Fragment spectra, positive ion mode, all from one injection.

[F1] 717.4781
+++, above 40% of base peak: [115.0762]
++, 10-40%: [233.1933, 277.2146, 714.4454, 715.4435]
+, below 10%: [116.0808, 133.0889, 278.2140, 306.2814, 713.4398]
Best ion formula, uncertain: C38H69O12+. Another ion of the same compound would help confirm this. RT = 458 s.
Peaks: 115.0762 C6H11O2+

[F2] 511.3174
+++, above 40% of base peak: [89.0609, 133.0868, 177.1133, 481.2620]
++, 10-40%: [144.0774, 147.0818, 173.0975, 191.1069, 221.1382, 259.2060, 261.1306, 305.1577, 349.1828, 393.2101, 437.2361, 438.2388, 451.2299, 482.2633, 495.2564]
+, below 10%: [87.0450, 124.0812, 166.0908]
By mass alone: 144.0774 C5H10N3O2+, 89.0609 C4H9O2+, 87.0450 C4H7O2+. Commonly read as 89.0609 (polyethylene glycol unit), though other structures fit. No formula scored well. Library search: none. RT = 373 s

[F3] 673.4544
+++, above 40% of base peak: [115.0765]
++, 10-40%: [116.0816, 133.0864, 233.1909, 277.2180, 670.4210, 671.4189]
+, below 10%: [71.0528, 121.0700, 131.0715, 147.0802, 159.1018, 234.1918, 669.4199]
Best ion formula, uncertain: C36H65O11+. RT = 460 s.
Peaks: 115.0765 C6H11O2+; 159.1018 C8H15O3+; 233.1909 C16H25O+; 277.2180 C18H29O2+
Possible structures for C36H64O11 [M+H]+ (probability): CCCCCCCCc1ccc(OCCOCCOCCOCCOCCOCCOCCOCCOCCOC(=O)CCC)cc1: 0.08; CCCCCCCCc1ccc(OCCOCCOCCOCCOCCOCCOCCOCCOCC(=O)OC(C)(C)C)cc1: 0.04; none of these: 0.88

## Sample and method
Sample origin: Homo sapiens
Instrument: maXis
Preparation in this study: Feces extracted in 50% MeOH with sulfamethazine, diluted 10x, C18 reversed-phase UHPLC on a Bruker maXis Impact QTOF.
Material: feces
Extract: 50% methanol
Method: C18 RP-UHPLC, Bruker maXis Impact
Clinical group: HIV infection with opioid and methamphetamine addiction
Treatment: with buffer
Dataset: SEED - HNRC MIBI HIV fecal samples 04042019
